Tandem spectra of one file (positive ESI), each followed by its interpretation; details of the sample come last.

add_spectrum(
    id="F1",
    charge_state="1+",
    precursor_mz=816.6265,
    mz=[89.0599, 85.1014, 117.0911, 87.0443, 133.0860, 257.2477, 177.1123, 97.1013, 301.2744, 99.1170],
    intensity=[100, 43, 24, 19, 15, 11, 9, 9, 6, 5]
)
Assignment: By mass alone: 133.0860 C6H13O3+, 117.0911 C6H13O2+, 99.1170 C7H15+, 97.1013 C7H13+, 89.0599 C4H9O2+, 87.0443 C4H7O2+, 85.1014 C6H13+. Possible markers: 89.0599 (polyethylene glycol unit). RT 467 s.

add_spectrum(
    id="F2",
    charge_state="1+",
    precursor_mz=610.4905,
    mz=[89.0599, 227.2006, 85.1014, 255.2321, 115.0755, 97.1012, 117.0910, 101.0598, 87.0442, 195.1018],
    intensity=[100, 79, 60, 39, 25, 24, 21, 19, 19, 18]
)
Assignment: By mass alone: 117.0910 C6H13O2+, 115.0755 C6H11O2+, 101.0598 C5H9O2+, 97.1012 C7H13+, 89.0599 C4H9O2+, 87.0442 C4H7O2+, 85.1014 C6H13+. Possible markers: 89.0599 (polyethylene glycol unit). Ranked ion formulas (unconfirmed): C32H68NO9+ 0.42. RT 468 s.

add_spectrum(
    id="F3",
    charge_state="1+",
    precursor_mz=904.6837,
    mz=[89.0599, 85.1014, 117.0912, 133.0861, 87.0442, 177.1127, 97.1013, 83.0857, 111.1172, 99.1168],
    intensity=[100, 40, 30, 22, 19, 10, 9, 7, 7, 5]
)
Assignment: By mass alone: 133.0861 C6H13O3+, 117.0912 C6H13O2+, 111.1172 C8H15+, 97.1013 C7H13+, 89.0599 C4H9O2+, 87.0442 C4H7O2+, 85.1014 C6H13+, 83.0857 C6H11+. Possible markers: 133.0861 (polyethylene glycol unit), 89.0599 (polyethylene glycol unit). RT 469 s.

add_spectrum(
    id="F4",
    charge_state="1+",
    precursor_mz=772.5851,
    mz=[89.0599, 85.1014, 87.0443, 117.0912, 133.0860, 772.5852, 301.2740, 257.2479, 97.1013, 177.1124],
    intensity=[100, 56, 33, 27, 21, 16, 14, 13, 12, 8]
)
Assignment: By mass alone: 133.0860 C6H13O3+, 117.0912 C6H13O2+, 97.1013 C7H13+, 89.0599 C4H9O2+, 87.0443 C4H7O2+, 85.1014 C6H13+. Possible markers: 133.0860 (polyethylene glycol unit), 89.0599 (polyethylene glycol unit). RT 469 s.

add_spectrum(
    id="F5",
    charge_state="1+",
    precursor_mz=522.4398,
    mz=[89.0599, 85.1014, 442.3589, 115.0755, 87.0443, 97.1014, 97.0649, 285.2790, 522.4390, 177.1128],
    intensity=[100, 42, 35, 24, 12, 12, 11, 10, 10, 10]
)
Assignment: Tentative composition C28H60NO7+. RT 472 s.
Annotated peaks: 85.1014 C6H13+; 87.0443 C4H7O2+; 97.0649 C6H9O+; 97.1014 C7H13+; 115.0755 C6H11O2+; 285.2790 C18H37O2+; 522.4390 C28H60NO7+ precursor

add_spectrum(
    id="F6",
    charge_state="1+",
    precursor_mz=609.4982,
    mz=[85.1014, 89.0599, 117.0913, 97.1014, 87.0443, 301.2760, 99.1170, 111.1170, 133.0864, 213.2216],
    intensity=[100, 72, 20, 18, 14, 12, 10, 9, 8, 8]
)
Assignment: Tentatively CCCCCCCCCCCCOCC(C)OCC(C)OCC(C)OCC(C)OCC(C)OCCOCCOCCO or a related isomer (C33H68O9, [M+H]+). Likely class: Organooxygen compounds. RT 472 s.
Annotated peaks: 85.1014 C6H13+; 87.0443 C4H7O2+; 97.1014 C7H13+; 99.1170 C7H15+; 111.1170 C8H15+; 117.0913 C6H13O2+; 213.2216 C14H29O+

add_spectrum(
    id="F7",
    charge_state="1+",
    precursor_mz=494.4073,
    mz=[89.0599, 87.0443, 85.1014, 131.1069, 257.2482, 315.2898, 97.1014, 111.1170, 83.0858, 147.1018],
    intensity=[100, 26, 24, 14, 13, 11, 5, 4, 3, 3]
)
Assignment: Likely formula C26H52O7 ([M+NH4]+, ion C26H56NO7+). This scan alone may not settle the call. RT 474 s.
Annotated peaks: 85.1014 C6H13+; 87.0443 C4H7O2+; 97.1014 C7H13+; 131.1069 C7H15O2+; 257.2482 C16H33O2+; 315.2898 C19H39O3+
Chance of each structure for C26H52O7 [M+NH4]+: CCCCCCCCCCCCCCCCOCCOCCOCCOCCOCC(=O)O (11%); something else (89%)

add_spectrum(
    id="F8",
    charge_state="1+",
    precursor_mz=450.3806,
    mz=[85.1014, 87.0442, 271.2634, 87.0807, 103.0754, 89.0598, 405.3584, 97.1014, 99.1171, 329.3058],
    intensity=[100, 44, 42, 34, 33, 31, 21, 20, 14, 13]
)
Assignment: Likely formula C24H48O6 ([M+NH4]+, ion C24H52NO6+). RT 481 s.
Annotated peaks: 85.1014 C6H13+; 87.0442 C4H7O2+; 87.0807 C5H11O+; 97.1014 C7H13+; 99.1171 C7H15+; 103.0754 C5H11O2+; 271.2634 C17H35O2+; 329.3058 C20H41O3+; 405.3584 C23H49O5+

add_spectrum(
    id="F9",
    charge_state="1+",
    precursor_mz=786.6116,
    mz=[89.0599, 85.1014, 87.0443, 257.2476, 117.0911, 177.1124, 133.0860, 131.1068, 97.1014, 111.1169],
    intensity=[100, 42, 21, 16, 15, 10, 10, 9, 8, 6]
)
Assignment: By mass alone: 133.0860 C6H13O3+, 131.1068 C7H15O2+, 117.0911 C6H13O2+, 111.1169 C8H15+, 97.1014 C7H13+, 89.0599 C4H9O2+, 87.0443 C4H7O2+, 85.1014 C6H13+. Possible markers: 89.0599 (polyethylene glycol unit). RT 485 s.

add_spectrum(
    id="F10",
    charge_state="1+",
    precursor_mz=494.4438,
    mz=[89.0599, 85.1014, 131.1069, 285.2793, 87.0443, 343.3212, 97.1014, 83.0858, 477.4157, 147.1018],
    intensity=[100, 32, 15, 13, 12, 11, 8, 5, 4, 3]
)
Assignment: Tentatively CCCCCCCCCCCCCCOCC(C)OCC(C)OCC(C)OCCOCCO or a related isomer (C27H56O6, [M+NH4]+). RT 485 s.
Annotated peaks: 83.0858 C6H11+; 85.1014 C6H13+; 87.0443 C4H7O2+; 97.1014 C7H13+; 131.1069 C7H15O2+
Chance of each structure for C27H56O6 [M+NH4]+: CCCCCCCCCCCCCCOCC(C)OCC(C)OCC(C)OCCOCCO (25%); CCCCCCCCCCCCCCOCCOCCOCC(C)OCCOCCOCC (in silico) (4%); something else (71%)

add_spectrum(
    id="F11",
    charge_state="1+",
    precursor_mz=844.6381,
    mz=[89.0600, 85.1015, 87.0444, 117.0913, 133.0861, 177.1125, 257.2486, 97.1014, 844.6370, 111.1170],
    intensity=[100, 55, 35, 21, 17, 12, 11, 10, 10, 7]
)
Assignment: By mass alone: 133.0861 C6H13O3+, 117.0913 C6H13O2+, 111.1170 C8H15+, 97.1014 C7H13+, 89.0600 C4H9O2+, 87.0444 C4H7O2+, 85.1015 C6H13+. Possible markers: 133.0861 (polyethylene glycol unit), 89.0600 (polyethylene glycol unit). RT 490 s.

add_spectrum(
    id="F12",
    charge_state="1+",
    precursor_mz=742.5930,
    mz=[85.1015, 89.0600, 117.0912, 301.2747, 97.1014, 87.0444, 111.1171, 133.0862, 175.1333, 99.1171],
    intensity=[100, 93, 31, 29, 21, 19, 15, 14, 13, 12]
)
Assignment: By mass alone: 133.0862 C6H13O3+, 117.0912 C6H13O2+, 111.1171 C8H15+, 99.1171 C7H15+, 97.1014 C7H13+, 89.0600 C4H9O2+, 87.0444 C4H7O2+, 85.1015 C6H13+. Possible markers: 89.0600 (polyethylene glycol unit). RT 490 s.

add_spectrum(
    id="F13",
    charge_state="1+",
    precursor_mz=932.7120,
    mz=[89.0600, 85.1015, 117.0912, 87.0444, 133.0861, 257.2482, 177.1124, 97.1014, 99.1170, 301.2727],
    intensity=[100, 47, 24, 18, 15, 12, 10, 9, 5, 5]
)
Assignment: By mass alone: 133.0861 C6H13O3+, 117.0912 C6H13O2+, 99.1170 C7H15+, 97.1014 C7H13+, 89.0600 C4H9O2+, 87.0444 C4H7O2+, 85.1015 C6H13+. Possible markers: 89.0600 (polyethylene glycol unit). RT 490 s.

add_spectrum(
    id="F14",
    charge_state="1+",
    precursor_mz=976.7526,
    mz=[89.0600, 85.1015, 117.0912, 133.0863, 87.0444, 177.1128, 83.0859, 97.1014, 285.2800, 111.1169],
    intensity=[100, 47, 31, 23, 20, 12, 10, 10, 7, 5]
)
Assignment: By mass alone: 133.0863 C6H13O3+, 117.0912 C6H13O2+, 97.1014 C7H13+, 89.0600 C4H9O2+, 87.0444 C4H7O2+, 85.1015 C6H13+, 83.0859 C6H11+. Possible markers: 133.0863 (polyethylene glycol unit), 89.0600 (polyethylene glycol unit). RT 492 s.

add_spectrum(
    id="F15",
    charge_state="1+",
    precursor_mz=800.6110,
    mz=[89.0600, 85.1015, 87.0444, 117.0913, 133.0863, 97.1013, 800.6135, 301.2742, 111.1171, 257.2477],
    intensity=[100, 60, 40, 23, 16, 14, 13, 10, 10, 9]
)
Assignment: By mass alone: 133.0863 C6H13O3+, 117.0913 C6H13O2+, 111.1171 C8H15+, 97.1013 C7H13+, 89.0600 C4H9O2+, 87.0444 C4H7O2+, 85.1015 C6H13+. Possible markers: 133.0863 (polyethylene glycol unit), 89.0600 (polyethylene glycol unit). RT 493 s.

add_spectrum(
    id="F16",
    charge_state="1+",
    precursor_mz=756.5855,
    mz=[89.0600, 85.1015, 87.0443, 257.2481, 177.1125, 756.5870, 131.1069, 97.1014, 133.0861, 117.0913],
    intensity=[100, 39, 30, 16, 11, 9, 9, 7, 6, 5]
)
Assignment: Likely formula C39H78O12 ([M+NH4]+, ion C39H82NO12+). RT 495 s.
Annotated peaks: 85.1015 C6H13+; 87.0443 C4H7O2+; 89.0600 C4H9O2+; 97.1014 C7H13+; 117.0913 C6H13O2+; 131.1069 C7H15O2+; 133.0861 C6H13O3+; 177.1125 C8H17O4+; 257.2481 C16H33O2+; 756.5870 C39H82NO12+ precursor

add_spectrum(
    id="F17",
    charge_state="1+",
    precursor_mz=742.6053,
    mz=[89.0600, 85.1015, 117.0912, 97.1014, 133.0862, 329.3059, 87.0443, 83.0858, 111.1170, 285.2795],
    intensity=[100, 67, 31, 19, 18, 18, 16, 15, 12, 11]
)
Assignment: Likely formula C39H80O11 ([M+NH4]+, ion C39H84NO11+). Likely class: Organooxygen compounds. RT 496 s.
Annotated peaks: 83.0858 C6H11+; 85.1015 C6H13+; 87.0443 C4H7O2+; 97.1014 C7H13+; 111.1170 C8H15+; 117.0912 C6H13O2+; 285.2795 C18H37O2+; 329.3059 C20H41O3+

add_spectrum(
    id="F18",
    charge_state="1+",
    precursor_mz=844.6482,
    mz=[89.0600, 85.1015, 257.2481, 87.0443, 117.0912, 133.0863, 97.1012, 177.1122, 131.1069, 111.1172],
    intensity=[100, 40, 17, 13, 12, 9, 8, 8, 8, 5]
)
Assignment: By mass alone: 133.0863 C6H13O3+, 131.1069 C7H15O2+, 117.0912 C6H13O2+, 111.1172 C8H15+, 97.1012 C7H13+, 89.0600 C4H9O2+, 87.0443 C4H7O2+, 85.1015 C6H13+. Possible markers: 89.0600 (polyethylene glycol unit). RT 496 s.

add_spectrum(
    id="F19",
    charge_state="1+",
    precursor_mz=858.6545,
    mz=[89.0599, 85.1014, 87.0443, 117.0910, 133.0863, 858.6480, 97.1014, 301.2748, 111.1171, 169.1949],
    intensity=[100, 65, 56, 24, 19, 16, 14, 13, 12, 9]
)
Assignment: By mass alone: 169.1949 C12H25+, 133.0863 C6H13O3+, 117.0910 C6H13O2+, 111.1171 C8H15+, 97.1014 C7H13+, 89.0599 C4H9O2+, 87.0443 C4H7O2+, 85.1014 C6H13+. Possible markers: 133.0863 (polyethylene glycol unit), 89.0599 (polyethylene glycol unit). RT 501 s.

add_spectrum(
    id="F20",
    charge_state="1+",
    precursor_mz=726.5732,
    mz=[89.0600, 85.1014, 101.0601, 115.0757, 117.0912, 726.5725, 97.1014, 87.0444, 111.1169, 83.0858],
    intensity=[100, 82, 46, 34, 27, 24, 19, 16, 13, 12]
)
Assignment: Likely formula C38H76O11 ([M+NH4]+, ion C38H80NO11+). RT 507 s.
Annotated peaks: 83.0858 C6H11+; 85.1014 C6H13+; 87.0444 C4H7O2+; 97.1014 C7H13+; 101.0601 C5H9O2+; 111.1169 C8H15+; 115.0757 C6H11O2+; 117.0912 C6H13O2+; 726.5725 C38H80NO11+ precursor

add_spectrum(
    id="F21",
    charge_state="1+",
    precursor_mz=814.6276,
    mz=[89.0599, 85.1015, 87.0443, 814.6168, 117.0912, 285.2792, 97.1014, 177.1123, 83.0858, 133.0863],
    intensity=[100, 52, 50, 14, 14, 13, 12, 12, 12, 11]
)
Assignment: Likely formula C42H84O13 ([M+NH4]+, ion C42H88NO13+). This scan alone may not settle the call. RT 507 s.
Annotated peaks: 83.0858 C6H11+; 85.1015 C6H13+; 87.0443 C4H7O2+; 89.0599 C4H9O2+; 97.1014 C7H13+; 117.0912 C6H13O2+; 133.0863 C6H13O3+; 177.1123 C8H17O4+; 285.2792 C18H37O2+; 814.6168 C42H88NO13+ precursor
Chance of each structure for C42H84O13 [M+NH4]+: CCCCCCCCC=CCCCCCCCCOCCOCCOCCOCCOCCOCCOCCOCCOCCOCCOCCOCCO (in silico) (11%); something else (89%)

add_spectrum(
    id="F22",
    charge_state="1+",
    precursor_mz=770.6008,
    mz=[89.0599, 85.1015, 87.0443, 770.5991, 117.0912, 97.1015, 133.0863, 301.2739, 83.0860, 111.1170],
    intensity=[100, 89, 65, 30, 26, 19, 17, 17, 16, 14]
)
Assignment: Tentative composition C40H84NO12+. RT 507 s.
Annotated peaks: 83.0860 C6H11+; 85.1015 C6H13+; 87.0443 C4H7O2+; 89.0599 C4H9O2+; 97.1015 C7H13+; 111.1170 C8H15+; 117.0912 C6H13O2+; 133.0863 C6H13O3+; 301.2739 C18H37O3+; 770.5991 C40H84NO12+ precursor

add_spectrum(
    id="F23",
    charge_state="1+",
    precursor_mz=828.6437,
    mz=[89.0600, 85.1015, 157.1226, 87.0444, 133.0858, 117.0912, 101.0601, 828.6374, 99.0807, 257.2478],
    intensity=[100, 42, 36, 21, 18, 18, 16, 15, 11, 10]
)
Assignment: By mass alone: 157.1226 C9H17O2+, 117.0912 C6H13O2+, 101.0601 C5H9O2+, 99.0807 C6H11O+, 89.0600 C4H9O2+, 87.0444 C4H7O2+, 85.1015 C6H13+. Possible markers: 89.0600 (polyethylene glycol unit). RT 509 s.

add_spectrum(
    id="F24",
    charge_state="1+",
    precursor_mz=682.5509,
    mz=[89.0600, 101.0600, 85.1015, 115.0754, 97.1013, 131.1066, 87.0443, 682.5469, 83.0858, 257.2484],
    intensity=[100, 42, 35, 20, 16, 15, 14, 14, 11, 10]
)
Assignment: By mass alone: 131.1066 C7H15O2+, 115.0754 C6H11O2+, 101.0600 C5H9O2+, 97.1013 C7H13+, 89.0600 C4H9O2+, 87.0443 C4H7O2+, 85.1015 C6H13+, 83.0858 C6H11+. Possible markers: 89.0600 (polyethylene glycol unit). RT 510 s.

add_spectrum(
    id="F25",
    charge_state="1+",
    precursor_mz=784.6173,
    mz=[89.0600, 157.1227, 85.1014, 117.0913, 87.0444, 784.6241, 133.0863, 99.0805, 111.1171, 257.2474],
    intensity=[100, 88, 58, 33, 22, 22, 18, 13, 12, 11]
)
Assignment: By mass alone: 157.1227 C9H17O2+, 133.0863 C6H13O3+, 117.0913 C6H13O2+, 111.1171 C8H15+, 99.0805 C6H11O+, 89.0600 C4H9O2+, 87.0444 C4H7O2+, 85.1014 C6H13+. Possible markers: 133.0863 (polyethylene glycol unit), 89.0600 (polyethylene glycol unit). RT 511 s.

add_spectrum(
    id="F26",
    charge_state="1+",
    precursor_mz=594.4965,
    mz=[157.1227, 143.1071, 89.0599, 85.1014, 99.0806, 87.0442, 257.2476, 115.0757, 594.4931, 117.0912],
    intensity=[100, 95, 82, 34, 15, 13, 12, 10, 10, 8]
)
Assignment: Ranked ion formulas (unconfirmed): C32H68NO8+ 0.54. The first would be C32H64O8 as [M+NH4]+. If C32H68NO8+: peaks explained: 257.2476 C16H33O2+, 157.1227 C9H17O2+, 143.1071 C8H15O2+, 117.0912 C6H13O2+, 115.0757 C6H11O2+, 99.0806 C6H11O+, 87.0442 C4H7O2+, 85.1014 C6H13+. RT 511 s.

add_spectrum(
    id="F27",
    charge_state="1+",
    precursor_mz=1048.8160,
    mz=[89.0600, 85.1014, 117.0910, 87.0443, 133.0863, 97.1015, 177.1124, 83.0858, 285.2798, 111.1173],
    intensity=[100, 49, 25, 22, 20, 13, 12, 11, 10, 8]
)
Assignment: By mass alone: 133.0863 C6H13O3+, 117.0910 C6H13O2+, 111.1173 C8H15+, 97.1015 C7H13+, 89.0600 C4H9O2+, 87.0443 C4H7O2+, 85.1014 C6H13+, 83.0858 C6H11+. Possible markers: 133.0863 (polyethylene glycol unit), 89.0600 (polyethylene glycol unit). RT 514 s.

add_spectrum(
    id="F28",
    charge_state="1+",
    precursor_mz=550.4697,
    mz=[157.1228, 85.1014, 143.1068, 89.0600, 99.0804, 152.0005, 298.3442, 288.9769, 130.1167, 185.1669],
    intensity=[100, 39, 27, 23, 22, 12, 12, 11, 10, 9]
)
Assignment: Ranked ion formulas (unconfirmed): C30H64NO7+ 0.59. If C30H64NO7+: fragments: 157.1228 C9H17O2+, 143.1068 C8H15O2+, 99.0804 C6H11O+, 85.1014 C6H13+. RT 515 s.

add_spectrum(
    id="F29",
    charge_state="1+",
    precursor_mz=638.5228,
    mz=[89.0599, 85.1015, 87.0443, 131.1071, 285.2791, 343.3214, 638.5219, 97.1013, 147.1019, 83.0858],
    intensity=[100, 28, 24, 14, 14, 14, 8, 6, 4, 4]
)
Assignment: By mass alone: 131.1071 C7H15O2+, 97.1013 C7H13+, 89.0599 C4H9O2+, 87.0443 C4H7O2+, 85.1015 C6H13+. Possible markers: 89.0599 (polyethylene glycol unit). Ranked ion formulas (unconfirmed): C34H72NO9+ 0.40. RT 517 s.

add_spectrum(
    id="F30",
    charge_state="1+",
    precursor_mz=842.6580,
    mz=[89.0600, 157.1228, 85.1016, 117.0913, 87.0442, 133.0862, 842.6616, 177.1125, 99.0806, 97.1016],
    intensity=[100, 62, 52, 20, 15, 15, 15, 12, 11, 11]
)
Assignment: Tentative composition C44H92NO13+. RT 518 s.
Annotated peaks: 85.1016 C6H13+; 87.0442 C4H7O2+; 97.1016 C7H13+; 99.0806 C6H11O+; 117.0913 C6H13O2+; 157.1228 C9H17O2+; 842.6616 C44H92NO13+ precursor

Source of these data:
Organism listed for the study: Homo sapiens
Instrument: Q Exactive
Extract: ethanol
Setting: house
Material: surface swab
Title: Homechem LCMS data
Tags: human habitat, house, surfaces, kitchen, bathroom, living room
